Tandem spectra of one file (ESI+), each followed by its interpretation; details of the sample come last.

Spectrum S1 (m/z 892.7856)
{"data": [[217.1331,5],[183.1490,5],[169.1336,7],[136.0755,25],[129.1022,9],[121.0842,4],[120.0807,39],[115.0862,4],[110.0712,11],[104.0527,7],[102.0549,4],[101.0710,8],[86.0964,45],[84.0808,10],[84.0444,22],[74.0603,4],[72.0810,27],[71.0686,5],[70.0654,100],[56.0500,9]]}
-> By mass alone: 169.1336 C9H17N2O+, 136.0755 C8H10NO+, 129.1022 C6H13N2O+, 120.0807 C8H10N+, 110.0712 C5H8N3+, 101.0710 C4H9N2O+, 86.0964 C5H12N+, 84.0808 C5H10N+, 84.0444 C4H6NO+, 72.0810 C4H10N+, 70.0654 C4H8N+, 56.0500 C3H6N+. tR 5.2 min.

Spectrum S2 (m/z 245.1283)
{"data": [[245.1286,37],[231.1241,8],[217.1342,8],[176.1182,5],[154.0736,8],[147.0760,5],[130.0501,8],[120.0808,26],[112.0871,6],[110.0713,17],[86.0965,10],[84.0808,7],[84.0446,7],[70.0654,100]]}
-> [M+H]+ of C14H16N2O2; a weak lead is cyclo(L-Phe-D-Pro), O=C1NC(Cc2ccccc2)C(=O)N2CCCC12 or something close to it. Likely class: Carboxylic acids and derivatives. tR 4.1 min.
Peak formulas, by exact mass: 245.1286 precursor | 217.1342 C13H17N2O+ | 120.0808 C8H10N+ | 86.0965 C5H12N+ | 84.0808 C5H10N+ | 84.0446 C4H6NO+ | 70.0654 C4H8N+
Ranked candidates for C14H16N2O2 [M+H]+: cyclo(L-Phe-D-Pro), O=C1NC(Cc2ccccc2)C(=O)N2CCCC12 0.56 | not listed 0.44

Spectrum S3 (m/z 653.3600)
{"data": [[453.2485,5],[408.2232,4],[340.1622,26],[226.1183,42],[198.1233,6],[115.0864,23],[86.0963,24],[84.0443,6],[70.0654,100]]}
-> Ion C29H49N8O9+, likely [M+H]+ of C29H48N8O9; structure open. tR 5.3 min.
Peak formulas, by exact mass: 340.1622 C14H22N5O5+ | 226.1183 C10H16N3O3+ | 198.1233 C9H16N3O2+ | 115.0864 C5H11N2O+ | 86.0963 C5H12N+ | 84.0443 C4H6NO+ | 70.0654 C4H8N+

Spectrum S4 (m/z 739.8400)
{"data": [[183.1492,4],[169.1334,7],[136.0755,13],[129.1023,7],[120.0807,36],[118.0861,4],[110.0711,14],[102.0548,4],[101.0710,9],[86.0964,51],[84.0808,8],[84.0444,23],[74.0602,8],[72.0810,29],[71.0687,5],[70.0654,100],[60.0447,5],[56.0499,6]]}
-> By mass alone: 136.0755 C8H10NO+, 129.1023 C6H13N2O+, 120.0807 C8H10N+, 110.0711 C5H8N3+, 101.0710 C4H9N2O+, 86.0964 C5H12N+, 84.0808 C5H10N+, 84.0444 C4H6NO+, 74.0602 C3H8NO+, 72.0810 C4H10N+, 70.0654 C4H8N+, 56.0499 C3H6N+. tR 5.3 min.

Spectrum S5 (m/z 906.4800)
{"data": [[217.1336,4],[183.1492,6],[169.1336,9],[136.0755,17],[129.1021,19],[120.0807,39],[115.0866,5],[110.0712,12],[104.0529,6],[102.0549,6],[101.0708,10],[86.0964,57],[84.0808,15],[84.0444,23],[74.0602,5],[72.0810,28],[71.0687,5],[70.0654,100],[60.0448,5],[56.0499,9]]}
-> By mass alone: 169.1336 C9H17N2O+, 136.0755 C8H10NO+, 129.1021 C6H13N2O+, 120.0807 C8H10N+, 110.0712 C5H8N3+, 102.0549 C4H8NO2+, 101.0708 C4H9N2O+, 86.0964 C5H12N+, 84.0808 C5H10N+, 84.0444 C4H6NO+, 72.0810 C4H10N+, 70.0654 C4H8N+, 56.0499 C3H6N+. tR 5.3 min.

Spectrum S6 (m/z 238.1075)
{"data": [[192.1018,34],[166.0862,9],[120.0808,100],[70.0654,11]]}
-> Tentatively N-lactoyl-phenylalanine, CC(O)C(=O)NC(Cc1ccccc1)C(=O)O (C12H15NO4, [M+H]+). Likely class: Carboxylic acids and derivatives. tR 4.1 min.
Peak formulas, by exact mass: 192.1018 C11H14NO2+ | 166.0862 C9H12NO2+ | 120.0808 C8H10N+ | 70.0654 C4H8N+
Ranked candidates for C12H15NO4 [M+H]+: N-lactoyl-phenylalanine, CC(O)C(=O)NC(Cc1ccccc1)C(=O)O 0.59 | 3-hydroxypropionyl phenylalanine, O=C(CCO)NC(Cc1ccccc1)C(=O)O 0.07 | not listed 0.34

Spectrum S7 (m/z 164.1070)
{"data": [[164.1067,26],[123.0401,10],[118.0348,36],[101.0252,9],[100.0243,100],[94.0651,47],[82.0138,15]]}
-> Tentative composition C10H14NO+. Some main peaks are unassigned, so the spectrum may be mixed. tR 5.0 min.

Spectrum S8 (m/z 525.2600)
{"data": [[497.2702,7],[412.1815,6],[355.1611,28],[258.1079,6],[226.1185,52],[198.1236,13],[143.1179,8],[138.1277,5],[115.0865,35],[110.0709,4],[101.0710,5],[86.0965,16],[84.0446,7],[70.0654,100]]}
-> By mass alone: 143.1179 C7H15N2O+, 138.1277 C9H16N+, 115.0865 C5H11N2O+, 101.0710 C4H9N2O+, 86.0965 C5H12N+, 84.0446 C4H6NO+, 70.0654 C4H8N+. tR 4.3 min.

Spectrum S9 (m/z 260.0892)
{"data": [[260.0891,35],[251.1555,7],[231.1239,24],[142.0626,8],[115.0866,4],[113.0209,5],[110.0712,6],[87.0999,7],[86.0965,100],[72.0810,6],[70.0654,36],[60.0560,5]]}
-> Likely N-lactoyl-phenylalanine, CC(O)C(=O)NC(Cc1ccccc1)C(=O)O (C12H15NO4, [M+Na]+). Likely class: Carboxylic acids and derivatives. tR 4.1 min.
Peak formulas, by exact mass: 260.0891 precursor | 142.0626 C8H9NNa+ | 113.0209 C3H6NaO3+ | 86.0965 C5H12N+ | 72.0810 C4H10N+ | 70.0654 C4H8N+
Ranked candidates for C12H15NO4 [M+Na]+: N-lactoyl-phenylalanine, CC(O)C(=O)NC(Cc1ccccc1)C(=O)O 0.73 | not listed 0.27

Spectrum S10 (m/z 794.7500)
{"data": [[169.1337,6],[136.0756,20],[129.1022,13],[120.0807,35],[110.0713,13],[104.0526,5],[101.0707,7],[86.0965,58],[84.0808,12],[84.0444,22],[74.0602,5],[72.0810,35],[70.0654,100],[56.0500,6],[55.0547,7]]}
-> By mass alone: 169.1337 C9H17N2O+, 136.0756 C8H10NO+, 129.1022 C6H13N2O+, 120.0807 C8H10N+, 110.0713 C5H8N3+, 101.0707 C4H9N2O+, 86.0965 C5H12N+, 84.0808 C5H10N+, 84.0444 C4H6NO+, 74.0602 C3H8NO+, 72.0810 C4H10N+, 70.0654 C4H8N+, 56.0500 C3H6N+, 55.0547 C4H7+. tR 5.3 min.

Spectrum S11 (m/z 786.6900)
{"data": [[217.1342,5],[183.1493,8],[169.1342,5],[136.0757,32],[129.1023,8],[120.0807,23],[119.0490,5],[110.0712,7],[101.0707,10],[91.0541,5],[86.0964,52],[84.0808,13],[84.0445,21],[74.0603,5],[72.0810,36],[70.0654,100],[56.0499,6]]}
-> By mass alone: 136.0757 C8H10NO+, 129.1023 C6H13N2O+, 120.0807 C8H10N+, 110.0712 C5H8N3+, 101.0707 C4H9N2O+, 86.0964 C5H12N+, 84.0808 C5H10N+, 84.0445 C4H6NO+, 72.0810 C4H10N+, 70.0654 C4H8N+, 56.0499 C3H6N+. tR 5.4 min.

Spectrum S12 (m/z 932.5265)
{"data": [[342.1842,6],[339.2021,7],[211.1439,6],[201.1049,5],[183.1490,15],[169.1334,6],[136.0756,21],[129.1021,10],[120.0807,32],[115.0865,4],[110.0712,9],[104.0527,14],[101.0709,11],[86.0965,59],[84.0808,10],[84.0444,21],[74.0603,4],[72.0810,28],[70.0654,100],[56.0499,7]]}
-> By mass alone: 169.1334 C9H17N2O+, 136.0756 C8H10NO+, 129.1021 C6H13N2O+, 120.0807 C8H10N+, 110.0712 C5H8N3+, 101.0709 C4H9N2O+, 86.0965 C5H12N+, 84.0808 C5H10N+, 84.0444 C4H6NO+, 72.0810 C4H10N+, 70.0654 C4H8N+, 56.0499 C3H6N+. tR 5.2 min.

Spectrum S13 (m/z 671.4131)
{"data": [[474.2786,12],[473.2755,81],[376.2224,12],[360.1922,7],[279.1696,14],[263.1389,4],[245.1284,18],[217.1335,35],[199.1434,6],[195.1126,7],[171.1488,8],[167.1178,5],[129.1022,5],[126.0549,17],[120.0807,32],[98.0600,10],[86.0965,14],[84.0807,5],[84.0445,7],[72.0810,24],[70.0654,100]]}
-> [M+H]+ of C35H54N6O7; a weak lead is CC(C)CC(NC(=O)C(Cc1ccccc1)NC(=O)C1CCCN1C(=O)C1CCCN1C(=O)C(NC(=O)C(N)C(C)C)C(C)C)C(=O)O or something close to it. Likely class: Polypeptides. tR 4.8 min.
Peak formulas, by exact mass: 473.2755 C25H37N4O5+ | 376.2224 C20H30N3O4+ | 360.1922 C19H26N3O4+ | 279.1696 C15H23N2O3+ | 263.1389 C14H19N2O3+ | 245.1284 C14H17N2O2+ | 217.1335 C13H17N2O+ | 199.1434 C10H19N2O2+ | 195.1126 C10H15N2O2+ | 171.1488 C9H19N2O+ | 167.1178 C9H15N2O+ | 129.1022 C6H13N2O+ | 126.0549 C6H8NO2+ | 120.0807 C8H10N+ | 98.0600 C5H8NO+ | 86.0965 C5H12N+ | 84.0807 C5H10N+ | 84.0445 C4H6NO+ | 72.0810 C4H10N+ | 70.0654 C4H8N+
Ranked candidates for C35H54N6O7 [M+H]+: CC(C)CC(NC(=O)C(Cc1ccccc1)NC(=O)C1CCCN1C(=O)C1CCCN1C(=O)C(NC(=O)C(N)C(C)C)C(C)C)C(=O)O 0.60 | CCC(C)C(NC(=O)C(Cc1ccccc1)NC(=O)C1CCCN1C(=O)C1CCCN1C(=O)C(NC(=O)C(N)C(C)C)C(C)C)C(=O)O (in silico) 0.04 | not listed 0.36

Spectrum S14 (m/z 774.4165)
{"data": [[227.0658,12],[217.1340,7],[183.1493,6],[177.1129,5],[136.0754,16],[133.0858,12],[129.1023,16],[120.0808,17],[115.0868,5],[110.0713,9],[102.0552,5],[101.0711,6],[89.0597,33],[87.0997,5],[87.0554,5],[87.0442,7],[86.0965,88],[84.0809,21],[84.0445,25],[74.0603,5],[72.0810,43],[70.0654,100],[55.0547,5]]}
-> Tentative composition C36H56N9O10+. A better scan would help confirm this. tR 4.8 min.
Peak formulas, by exact mass: 227.0658 C9H11N2O5+ | 217.1340 C13H17N2O+ | 183.1493 C10H19N2O+ | 136.0754 C8H10NO+ | 129.1023 C6H13N2O+ | 120.0808 C8H10N+ | 115.0868 C5H11N2O+ | 110.0713 C5H8N3+ | 102.0552 C4H8NO2+ | 101.0711 C4H9N2O+ | 87.0554 C3H7N2O+ | 87.0442 C4H7O2+ | 86.0965 C5H12N+ | 84.0809 C5H10N+ | 84.0445 C4H6NO+ | 74.0603 C3H8NO+ | 72.0810 C4H10N+ | 70.0654 C4H8N+ | 55.0547 C4H7+

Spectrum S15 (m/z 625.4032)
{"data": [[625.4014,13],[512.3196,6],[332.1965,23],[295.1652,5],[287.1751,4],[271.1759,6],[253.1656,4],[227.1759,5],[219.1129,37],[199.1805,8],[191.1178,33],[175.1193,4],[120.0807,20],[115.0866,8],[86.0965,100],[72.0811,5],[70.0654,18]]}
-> By mass alone: 120.0807 C8H10N+, 115.0866 C5H11N2O+, 86.0965 C5H12N+, 70.0654 C4H8N+. tR 4.7 min.

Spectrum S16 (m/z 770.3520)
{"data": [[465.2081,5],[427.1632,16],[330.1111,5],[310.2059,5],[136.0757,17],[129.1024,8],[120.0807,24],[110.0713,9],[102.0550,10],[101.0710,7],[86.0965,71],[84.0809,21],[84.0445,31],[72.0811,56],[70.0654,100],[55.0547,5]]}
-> [M+Na]+ of C35H53N7O9S; a weak lead is CSCCC(NC(=O)C(NC(=O)C(N)C(C)O)C(C)O)C(=O)N1CCCC1C(=O)NC(CC(C)C)C(=O)NC(Cc1c[nH]c2ccccc12)C(=O)O or something close to it. Likely class: Carboxylic acids and derivatives. Another ion of the same compound would help confirm this. tR 4.7 min.
Peak formulas, by exact mass: 136.0757 C8H10NO+ | 129.1024 C6H13N2O+ | 120.0807 C8H10N+ | 110.0713 C5H8N3+ | 102.0550 C4H8NO2+ | 101.0710 C4H9N2O+ | 86.0965 C5H12N+ | 84.0809 C5H10N+ | 84.0445 C4H6NO+ | 72.0811 C4H10N+ | 70.0654 C4H8N+ | 55.0547 C4H7+

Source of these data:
Species: Escherichia coli
Acquired on: Q Exactive
Preparation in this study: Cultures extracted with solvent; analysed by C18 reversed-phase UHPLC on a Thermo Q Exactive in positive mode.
Method: C18 RP-UHPLC positive, Q Exactive
Project: cheese cultures - Jan 2018
Tags: cheese, bacteria, fungi, untargeted
